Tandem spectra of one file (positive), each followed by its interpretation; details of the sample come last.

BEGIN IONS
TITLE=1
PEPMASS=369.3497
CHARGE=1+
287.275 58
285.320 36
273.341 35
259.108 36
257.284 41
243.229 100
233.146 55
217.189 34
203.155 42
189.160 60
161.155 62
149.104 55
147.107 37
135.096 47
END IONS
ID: The ion is C27H45+. A better scan would help confirm this. Some main peaks are unassigned, so the spectrum may be mixed. It comes off at 3 s.

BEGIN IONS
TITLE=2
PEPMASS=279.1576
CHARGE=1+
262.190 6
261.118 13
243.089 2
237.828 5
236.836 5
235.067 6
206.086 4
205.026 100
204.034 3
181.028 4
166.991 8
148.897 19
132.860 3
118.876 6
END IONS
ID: The ion is C16H23O4+. A better scan would help confirm this. Some main peaks are unassigned, so the spectrum may be mixed. It comes off at 5 s.

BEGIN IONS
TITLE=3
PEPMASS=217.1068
217.107 100 C10H17O5+ precursor
202.835 3
199.096 7 C10H15O4+ (H2O lost)
196.981 3
175.981 3
173.081 23 C8H13O4+ (C2H4O lost)
169.108 3
156.891 6
155.070 38 C8H11O3+ (C2H6O2 lost)
143.085 3
111.044 8 C6H7O2+ (C4H10O3 lost)
96.053 3
END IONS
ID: Tentative composition C10H17O5+. The call may need more than this one scan. (p = 0.68). It comes off at 20 s.
Possible structures (probability): bis(2-hydroxyethyl) hexanedioate, O=C(CCCCC(=O)OCCO)OCCO as [M+H-H2O]+ (0.09); Lactone G (AA-DEG), O=C1CCCCC(=O)OCCOCCO1 as [M+H]+ (0.09); 6-[2-(2-hydroxyethoxy)ethoxy]-6-oxohexanoic acid, O=C(O)CCCCC(=O)OCCOCCO as [M+H-H2O]+ (0.06); none of these (0.76)

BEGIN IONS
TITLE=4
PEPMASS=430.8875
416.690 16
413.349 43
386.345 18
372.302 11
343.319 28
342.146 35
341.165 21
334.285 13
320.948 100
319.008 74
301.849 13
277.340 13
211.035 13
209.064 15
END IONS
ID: Likely inorganic or metal-containing ion. A better scan would help confirm this. (p = 0.61). It comes off at 22 s.

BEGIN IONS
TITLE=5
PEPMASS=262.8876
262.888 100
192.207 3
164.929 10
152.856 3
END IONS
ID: Likely inorganic or metal-containing ion. A better scan would help confirm this. (p = 0.78). It comes off at 25 s.

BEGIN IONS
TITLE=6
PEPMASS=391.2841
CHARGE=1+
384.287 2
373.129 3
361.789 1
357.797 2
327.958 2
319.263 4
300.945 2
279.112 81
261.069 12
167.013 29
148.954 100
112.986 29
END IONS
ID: Tentative composition C24H39O4+. A better scan would help confirm this. Some main peaks are unassigned, so the spectrum may be mixed. It comes off at 63 s.

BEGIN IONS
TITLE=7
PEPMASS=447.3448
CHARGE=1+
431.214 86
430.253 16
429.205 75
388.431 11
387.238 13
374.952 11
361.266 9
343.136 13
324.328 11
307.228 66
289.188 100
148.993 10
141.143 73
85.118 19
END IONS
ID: Tentative composition C28H47O4+. A better scan would help confirm this. Some main peaks are unassigned, so the spectrum may be mixed. It comes off at 76 s.

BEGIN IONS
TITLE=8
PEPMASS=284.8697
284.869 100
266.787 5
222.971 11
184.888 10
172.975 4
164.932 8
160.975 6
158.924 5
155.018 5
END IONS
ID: Likely inorganic or metal-containing ion. (p = 0.65). It comes off at 102 s.

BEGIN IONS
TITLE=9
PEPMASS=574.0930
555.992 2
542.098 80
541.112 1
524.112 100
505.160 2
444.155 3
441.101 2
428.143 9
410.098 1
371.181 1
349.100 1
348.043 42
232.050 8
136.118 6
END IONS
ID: The ion is C16H26N5O14P2+. A better scan would help confirm this. Some main peaks are unassigned, so the spectrum may be mixed. It comes off at 150 s.

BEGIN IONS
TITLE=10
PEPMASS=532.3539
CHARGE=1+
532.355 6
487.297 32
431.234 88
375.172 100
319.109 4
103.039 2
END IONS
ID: Precursor loses C2H7N to 487.297. Ranked ion formulas (unconfirmed): C31H51NO4P+ (score 0.24, explains 100%). It comes off at 169 s.

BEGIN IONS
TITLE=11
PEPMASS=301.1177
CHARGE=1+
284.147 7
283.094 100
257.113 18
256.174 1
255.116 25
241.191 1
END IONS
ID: The ion is C16H17N2O4+. A better scan would help confirm this. Some main peaks are unassigned, so the spectrum may be mixed. It comes off at 175 s.

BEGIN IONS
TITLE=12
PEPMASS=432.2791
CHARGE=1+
415.254 11 C18H39O10+ (NH3 lost)
376.174 1
371.227 3
327.201 2
283.174 2
265.163 1
239.149 1
221.138 4 C10H21O5+
195.123 1
177.112 29 C8H17O4+
175.096 2
133.086 100 C6H13O3+
131.070 3
END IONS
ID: Tentatively Nonaethylene glycol, OCCOCCOCCOCCOCCOCCOCCOCCOCCO (C18H38O10, [M+NH4]+). (p = 0.69). It comes off at 179 s.
Possible structures for C18H38O10 [M+NH4]+ (probability): Nonaethylene glycol, OCCOCCOCCOCCOCCOCCOCCOCCOCCO (0.69); none of these (0.31)

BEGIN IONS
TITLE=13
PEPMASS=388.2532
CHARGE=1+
371.227 19 C16H35O9+ (NH3 lost)
327.201 4 C14H31O8+ (C2H7NO lost)
283.174 4
265.165 1
239.149 2
221.138 4
195.123 2
177.112 29 C8H17O4+
175.097 1
133.086 100 C6H13O3+
131.070 2
126.022 2
END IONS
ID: Tentatively Octaethylene glycol, OCCOCCOCCOCCOCCOCCOCCOCCO (C16H34O9, [M+NH4]+). (p = 0.69). It comes off at 183 s.
Possible structures for C16H34O9 [M+NH4]+ (probability): Octaethylene glycol, OCCOCCOCCOCCOCCOCCOCCOCCO (0.69); none of these (0.31)

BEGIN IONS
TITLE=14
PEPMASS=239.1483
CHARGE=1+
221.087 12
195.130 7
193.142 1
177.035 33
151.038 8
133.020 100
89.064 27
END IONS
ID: The ion is C10H23O6+. A better scan would help confirm this. Some main peaks are unassigned, so the spectrum may be mixed. It comes off at 189 s.

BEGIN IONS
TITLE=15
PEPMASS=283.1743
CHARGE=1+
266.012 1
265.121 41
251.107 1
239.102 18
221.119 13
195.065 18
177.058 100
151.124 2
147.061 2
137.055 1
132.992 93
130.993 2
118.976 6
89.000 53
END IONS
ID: The ion is C12H27O7+. A better scan would help confirm this. Some main peaks are unassigned, so the spectrum may be mixed. It comes off at 192 s.

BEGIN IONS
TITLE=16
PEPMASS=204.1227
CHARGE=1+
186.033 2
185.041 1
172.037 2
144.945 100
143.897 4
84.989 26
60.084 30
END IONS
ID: Tentative composition C9H18NO4+. Some main peaks are unassigned, so the spectrum may be mixed. It comes off at 198 s.

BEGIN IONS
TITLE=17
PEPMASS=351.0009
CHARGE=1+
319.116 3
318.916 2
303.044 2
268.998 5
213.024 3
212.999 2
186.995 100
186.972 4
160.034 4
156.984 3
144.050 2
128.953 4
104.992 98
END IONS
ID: Probably not a sample metabolite as such: salt cluster ion, C8H12O8Na5+. (p = 0.97). It comes off at 199 s.

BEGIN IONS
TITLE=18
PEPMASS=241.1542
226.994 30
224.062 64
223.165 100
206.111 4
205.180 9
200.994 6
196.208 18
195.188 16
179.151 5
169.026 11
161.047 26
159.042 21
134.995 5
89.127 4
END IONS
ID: Tentative composition C12H21N2O3+. A better scan would help confirm this. Some main peaks are unassigned, so the spectrum may be mixed. It comes off at 201 s.

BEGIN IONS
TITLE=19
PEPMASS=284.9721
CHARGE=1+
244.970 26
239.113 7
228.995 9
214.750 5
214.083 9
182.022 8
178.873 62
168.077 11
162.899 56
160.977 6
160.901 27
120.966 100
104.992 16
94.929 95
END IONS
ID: Likely inorganic or metal-containing ion. (p = 0.80). It comes off at 204 s.

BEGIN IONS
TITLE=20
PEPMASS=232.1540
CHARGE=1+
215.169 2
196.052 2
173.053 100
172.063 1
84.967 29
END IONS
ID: Tentative composition C11H22NO4+. Some main peaks are unassigned, so the spectrum may be mixed. It comes off at 206 s.

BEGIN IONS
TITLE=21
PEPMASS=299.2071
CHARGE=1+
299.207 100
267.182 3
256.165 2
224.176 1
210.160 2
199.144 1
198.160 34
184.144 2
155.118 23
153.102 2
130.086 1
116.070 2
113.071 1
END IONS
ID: Precursor loses CH4O to 267.182. Ranked ion formulas (unconfirmed): C14H27N4O3+ (score 0.75, explains 100%). Top candidate: [M+H]+ of C14H26N4O3. Assuming C14H27N4O3+: fragment formulas: 267.182 C13H23N4O2+, 256.165 C12H22N3O3+, 210.160 C11H20N3O+, 199.144 C10H19N2O2+, 198.160 C10H20N3O+, 184.144 C9H18N3O+, 155.118 C8H15N2O+, 153.102 C8H13N2O+, 116.070 C5H10NO2+. It comes off at 244 s.

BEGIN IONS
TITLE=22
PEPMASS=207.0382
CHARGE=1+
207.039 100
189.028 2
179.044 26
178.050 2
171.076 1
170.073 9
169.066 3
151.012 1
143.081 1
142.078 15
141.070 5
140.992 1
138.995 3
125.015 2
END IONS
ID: Precursor loses CO to 179.044. It comes off at 246 s.

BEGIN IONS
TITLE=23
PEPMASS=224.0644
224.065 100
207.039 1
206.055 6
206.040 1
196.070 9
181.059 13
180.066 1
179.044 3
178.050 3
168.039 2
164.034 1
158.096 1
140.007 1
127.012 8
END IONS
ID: Tentative composition C12H13ClNO+. The selected precursor is its M+2 isotope peak. It comes off at 248 s.

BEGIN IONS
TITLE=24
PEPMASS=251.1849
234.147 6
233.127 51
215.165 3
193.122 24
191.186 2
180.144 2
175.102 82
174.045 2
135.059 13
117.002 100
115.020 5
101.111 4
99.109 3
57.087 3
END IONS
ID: Tentative composition C12H27O5+. A better scan would help confirm this. Some main peaks are unassigned, so the spectrum may be mixed. It comes off at 255 s.

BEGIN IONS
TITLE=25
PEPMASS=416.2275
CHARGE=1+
416.228 46 C20H34NO8+ precursor
298.201 2
242.138 4
241.144 1
216.123 100 C10H18NO4+
202.107 4
176.091 6 C7H14NO4+
159.065 4
123.117 19 C9H15+
END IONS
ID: Likely formula C20H33NO8 ([M+H]+, ion C20H34NO8+). (p = 0.81). It comes off at 255 s.
Possible structures for C20H33NO8 [M+H]+ (probability): COC(=O)CCC(=O)OCCN1C(C)(C)CC(OC(=O)CCC(=O)O)CC1(C)C (in silico) (0.13); none of these (0.87)

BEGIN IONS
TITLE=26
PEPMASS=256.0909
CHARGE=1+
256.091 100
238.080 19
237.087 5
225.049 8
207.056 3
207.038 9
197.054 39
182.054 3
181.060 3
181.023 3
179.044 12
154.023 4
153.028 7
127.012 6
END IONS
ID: Precursor loses H2O to 238.080, CH5N to 225.049. It comes off at 257 s.

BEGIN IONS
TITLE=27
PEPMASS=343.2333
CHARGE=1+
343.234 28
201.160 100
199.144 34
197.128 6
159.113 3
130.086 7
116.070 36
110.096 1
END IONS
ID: Ranked ion formulas (unconfirmed): C16H31N4O4+ (score 0.70, explains 100%). Top candidate: [M+H]+ of C16H30N4O4. Assuming C16H31N4O4+: main product ions: 201.160 C10H21N2O2+, 199.144 C10H19N2O2+, 197.128 C10H17N2O2+, 130.086 C6H12NO2+, 116.070 C5H10NO2+. It comes off at 273 s.

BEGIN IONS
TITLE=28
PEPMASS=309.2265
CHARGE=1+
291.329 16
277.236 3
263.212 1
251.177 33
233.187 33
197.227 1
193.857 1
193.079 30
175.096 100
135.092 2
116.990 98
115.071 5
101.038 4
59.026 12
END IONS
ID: The ion is C15H33O6+. A better scan would help confirm this. Some main peaks are unassigned, so the spectrum may be mixed. It comes off at 275 s.

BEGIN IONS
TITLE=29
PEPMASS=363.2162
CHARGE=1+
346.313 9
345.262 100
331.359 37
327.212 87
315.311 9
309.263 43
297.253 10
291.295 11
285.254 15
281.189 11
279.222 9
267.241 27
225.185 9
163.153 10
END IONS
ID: The ion is C21H31O5+. A better scan would help confirm this. Some main peaks are unassigned, so the spectrum may be mixed. It comes off at 284 s.

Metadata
Sample origin: Papio anubis
Mass spectrometer: LTQ Orbitrap Velos (Thermo Scientific)
Material: fetal cardiac tissue
Title: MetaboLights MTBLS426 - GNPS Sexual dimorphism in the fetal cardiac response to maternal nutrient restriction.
